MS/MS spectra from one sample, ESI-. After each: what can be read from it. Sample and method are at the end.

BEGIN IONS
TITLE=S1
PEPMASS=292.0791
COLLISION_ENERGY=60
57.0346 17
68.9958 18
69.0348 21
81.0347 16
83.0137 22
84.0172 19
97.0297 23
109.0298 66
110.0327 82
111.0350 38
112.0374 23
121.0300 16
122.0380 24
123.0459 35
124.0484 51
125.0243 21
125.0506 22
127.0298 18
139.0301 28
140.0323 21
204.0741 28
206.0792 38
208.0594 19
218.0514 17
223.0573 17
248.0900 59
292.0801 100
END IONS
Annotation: Neutral losses: CO2 to 248.0900, C3H2O3 to 206.0792. By mass alone: 125.0243 C6H5O3-, 109.0298 C6H5O2-, 97.0297 C5H5O2-, 83.0137 C4H3O2-, 81.0347 C5H5O-, 69.0348 C4H5O-, 57.0346 C3H5O-. Elutes at 238 s.

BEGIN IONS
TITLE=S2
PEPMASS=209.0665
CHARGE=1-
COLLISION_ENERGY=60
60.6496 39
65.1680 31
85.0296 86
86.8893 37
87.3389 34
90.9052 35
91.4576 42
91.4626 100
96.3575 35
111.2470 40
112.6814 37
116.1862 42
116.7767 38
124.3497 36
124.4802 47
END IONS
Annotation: Composition C7H13O7-; not identified further. Much of the strong signal is not assigned to this ion. Elutes at 238 s.

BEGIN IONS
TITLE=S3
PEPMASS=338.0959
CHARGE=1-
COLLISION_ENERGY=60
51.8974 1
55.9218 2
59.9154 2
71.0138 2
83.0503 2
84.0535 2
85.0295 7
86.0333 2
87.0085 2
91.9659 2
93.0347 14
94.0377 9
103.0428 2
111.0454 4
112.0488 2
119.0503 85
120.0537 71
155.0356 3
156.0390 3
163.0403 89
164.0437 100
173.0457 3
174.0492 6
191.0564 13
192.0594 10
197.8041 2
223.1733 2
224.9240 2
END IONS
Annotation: Ion formula probably C16H17O8-. The selected precursor is its M+1 isotope peak. Confidence 0.76. Elutes at 237 s.

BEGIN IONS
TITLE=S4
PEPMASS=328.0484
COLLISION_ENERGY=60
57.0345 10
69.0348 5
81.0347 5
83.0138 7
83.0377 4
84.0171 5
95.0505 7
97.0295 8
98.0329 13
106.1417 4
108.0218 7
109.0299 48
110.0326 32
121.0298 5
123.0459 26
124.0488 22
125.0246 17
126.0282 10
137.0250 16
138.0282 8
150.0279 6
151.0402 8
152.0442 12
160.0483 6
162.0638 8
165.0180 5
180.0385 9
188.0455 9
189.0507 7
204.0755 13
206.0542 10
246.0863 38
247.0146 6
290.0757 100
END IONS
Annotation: By mass alone: 125.0246 C6H5O3-, 109.0299 C6H5O2-, 97.0295 C5H5O2-, 95.0505 C6H7O-, 83.0138 C4H3O2-, 81.0347 C5H5O-, 69.0348 C4H5O-, 57.0345 C3H5O-. Elutes at 237 s.

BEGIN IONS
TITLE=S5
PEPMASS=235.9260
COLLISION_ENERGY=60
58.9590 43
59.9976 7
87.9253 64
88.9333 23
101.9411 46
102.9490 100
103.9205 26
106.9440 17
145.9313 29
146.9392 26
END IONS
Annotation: Reads as inorganic or metal-containing ion. Confidence 0.80. Elutes at 241 s.

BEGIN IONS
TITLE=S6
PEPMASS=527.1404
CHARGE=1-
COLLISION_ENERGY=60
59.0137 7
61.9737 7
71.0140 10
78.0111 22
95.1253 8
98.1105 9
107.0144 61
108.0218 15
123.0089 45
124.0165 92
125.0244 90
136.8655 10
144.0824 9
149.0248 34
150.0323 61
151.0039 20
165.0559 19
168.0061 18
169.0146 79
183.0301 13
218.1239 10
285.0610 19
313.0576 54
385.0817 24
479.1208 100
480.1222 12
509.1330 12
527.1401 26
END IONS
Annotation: [M-H]- of C23H28O14; a weak lead is COc1cc(C(O)C(CO)OC2OC(COC(=O)c3cc(O)c(O)c(O)c3)C(O)C(O)C2O)ccc1O or something close to it. Confidence 0.51. Elutes at 246 s.
Fragment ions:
  59.0137 C2H3O2-
  71.0140 C3H3O2-
  108.0218 C6H4O2-•
  124.0165 C6H4O3-•
  125.0244 C6H5O3-
  149.0248 C8H5O3-
  150.0323 C8H6O3-•
  165.0559 C9H9O3-
  168.0061 C7H4O5-•
  169.0146 C7H5O5-
  183.0301 C8H7O5-
  285.0610 C12H13O8-
  313.0576 C13H13O9-
  479.1208 C22H23O12- (CH4O2 lost)
  527.1401 C23H27O14- precursor

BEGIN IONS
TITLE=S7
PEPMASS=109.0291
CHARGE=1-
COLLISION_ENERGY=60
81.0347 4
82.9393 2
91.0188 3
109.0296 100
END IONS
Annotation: Ion formula probably C6H5O2-. Confidence 0.52. Elutes at 236 s.
Structure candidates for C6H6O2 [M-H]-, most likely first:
  Hydroquinone, Oc1ccc(O)cc1 0.27
  none of these 0.73
Fragment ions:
  81.0347 C5H5O- (CO lost)
  109.0296 C6H5O2- precursor

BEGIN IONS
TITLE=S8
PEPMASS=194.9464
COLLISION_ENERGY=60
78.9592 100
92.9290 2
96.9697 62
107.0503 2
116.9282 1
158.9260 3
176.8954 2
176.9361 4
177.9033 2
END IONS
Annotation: Reads as inorganic or metal-containing ion. Confidence 0.80. Elutes at 247 s.

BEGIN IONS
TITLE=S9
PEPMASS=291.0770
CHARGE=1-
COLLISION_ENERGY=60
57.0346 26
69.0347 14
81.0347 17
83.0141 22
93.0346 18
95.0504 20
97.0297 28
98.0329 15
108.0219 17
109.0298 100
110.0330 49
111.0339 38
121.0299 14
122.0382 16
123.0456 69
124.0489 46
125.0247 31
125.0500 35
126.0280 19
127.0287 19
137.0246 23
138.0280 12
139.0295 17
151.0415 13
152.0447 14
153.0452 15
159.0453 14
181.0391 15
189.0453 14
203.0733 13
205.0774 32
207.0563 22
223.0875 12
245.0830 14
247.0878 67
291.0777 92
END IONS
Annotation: Neutral losses: CO2 to 247.0878, C3H2O3 to 205.0774. By mass alone: 125.0247 C6H5O3-, 123.0456 C7H7O2-, 109.0298 C6H5O2-, 97.0297 C5H5O2-, 95.0504 C6H7O-, 93.0346 C6H5O-, 83.0141 C4H3O2-, 81.0347 C5H5O-, 69.0347 C4H5O-, 57.0346 C3H5O-. Commonly read as 93.0346 (phenolate), though other structures fit. Tentative formulas, best first: C9H15N4O5S- 0.19. Elutes at 235 s.

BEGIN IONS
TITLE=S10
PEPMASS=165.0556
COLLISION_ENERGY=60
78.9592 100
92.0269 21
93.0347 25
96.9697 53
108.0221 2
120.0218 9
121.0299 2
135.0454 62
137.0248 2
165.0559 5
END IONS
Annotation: Composition C9H9O3-; not identified further. Much of the strong signal is not assigned to this ion. The spectrum may be mixed. Elutes at 247 s.

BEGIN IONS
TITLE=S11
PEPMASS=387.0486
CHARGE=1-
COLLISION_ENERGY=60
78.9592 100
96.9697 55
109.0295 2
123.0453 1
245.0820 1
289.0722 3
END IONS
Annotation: Likely formula C15H17O10P ([M-H]-, ion C15H16O10P-). Confidence 0.76. Elutes at 233 s.
Fragment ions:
  78.9592 O3P-
  96.9697 H2O4P-

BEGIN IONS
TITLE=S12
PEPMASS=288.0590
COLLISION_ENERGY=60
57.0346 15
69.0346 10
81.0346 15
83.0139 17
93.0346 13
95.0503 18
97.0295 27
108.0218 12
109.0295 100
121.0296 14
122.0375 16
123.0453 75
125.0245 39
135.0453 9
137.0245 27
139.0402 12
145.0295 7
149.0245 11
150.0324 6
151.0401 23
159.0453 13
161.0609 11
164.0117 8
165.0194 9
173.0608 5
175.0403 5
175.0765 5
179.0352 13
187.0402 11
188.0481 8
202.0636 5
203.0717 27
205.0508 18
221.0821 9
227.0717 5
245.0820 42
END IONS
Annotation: By mass alone: 139.0402 C7H7O3-, 125.0245 C6H5O3-, 123.0453 C7H7O2-, 109.0295 C6H5O2-, 97.0295 C5H5O2-, 95.0503 C6H7O-, 93.0346 C6H5O-, 83.0139 C4H3O2-, 81.0346 C5H5O-, 69.0346 C4H5O-, 57.0346 C3H5O-. Elutes at 238 s.

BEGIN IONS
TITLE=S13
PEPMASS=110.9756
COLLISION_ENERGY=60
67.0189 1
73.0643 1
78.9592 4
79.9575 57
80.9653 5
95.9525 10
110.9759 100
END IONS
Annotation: Likely magnesium adduct ion: MgC3H3OS-. Confidence 0.68. Elutes at 238 s.

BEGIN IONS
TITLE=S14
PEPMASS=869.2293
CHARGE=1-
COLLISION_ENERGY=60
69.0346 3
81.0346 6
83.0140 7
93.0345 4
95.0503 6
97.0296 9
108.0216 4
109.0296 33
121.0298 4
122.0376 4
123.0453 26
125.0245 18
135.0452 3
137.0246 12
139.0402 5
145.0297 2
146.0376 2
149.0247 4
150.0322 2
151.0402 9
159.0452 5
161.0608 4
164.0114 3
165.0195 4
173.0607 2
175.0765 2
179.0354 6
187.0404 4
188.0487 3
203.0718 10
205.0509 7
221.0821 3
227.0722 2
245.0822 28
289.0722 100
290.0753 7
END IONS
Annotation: By mass alone: 125.0245 C6H5O3-, 123.0453 C7H7O2-, 109.0296 C6H5O2-, 97.0296 C5H5O2-, 95.0503 C6H7O-, 83.0140 C4H3O2-, 81.0346 C5H5O-. Elutes at 236 s.

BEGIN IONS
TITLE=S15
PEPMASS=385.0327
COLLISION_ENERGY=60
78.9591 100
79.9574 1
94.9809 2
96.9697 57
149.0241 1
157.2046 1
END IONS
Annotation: Reads as inorganic or metal-containing ion. Confidence 0.65. Elutes at 237 s.

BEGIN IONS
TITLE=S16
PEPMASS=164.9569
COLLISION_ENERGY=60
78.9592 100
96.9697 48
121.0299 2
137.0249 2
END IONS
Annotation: [M+Na-2H]- of CH5O6P; a weak lead is dihydroxymethyl dihydrogen phosphate, O=P(O)(O)OC(O)O or something close to it. This ion alone may not settle the call. Confidence 0.51. Elutes at 240 s.
Fragment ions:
  78.9592 O3P- (CH3NaO3 lost)
  96.9697 H2O4P- (CHNaO2 lost)

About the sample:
Acquired on: Thermo Q Exactive Orbitrap
Method: negative mode
Run type: pooled QC
Run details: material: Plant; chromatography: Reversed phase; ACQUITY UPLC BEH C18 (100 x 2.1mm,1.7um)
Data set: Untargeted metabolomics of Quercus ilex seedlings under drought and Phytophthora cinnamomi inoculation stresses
